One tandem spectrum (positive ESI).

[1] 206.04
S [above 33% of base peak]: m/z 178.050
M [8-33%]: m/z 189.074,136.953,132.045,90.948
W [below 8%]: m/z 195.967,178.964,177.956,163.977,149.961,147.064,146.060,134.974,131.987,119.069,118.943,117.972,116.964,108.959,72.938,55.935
Reads as inorganic or metal-containing ion. Estimated probability 0.80. Retention 1.0 min.

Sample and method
Organism or sample type: Alternaria tenuissima
Mass spectrometer: Q Exactive Plus
Preparation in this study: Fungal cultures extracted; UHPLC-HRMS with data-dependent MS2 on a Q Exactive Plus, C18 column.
Method: UHPLC-HRMS ddMS2 C18 Q Exactive Plus
Project: environmental fungi dataset 01
Tags: fungi, specialized metabolism, environmental strains
MassIVE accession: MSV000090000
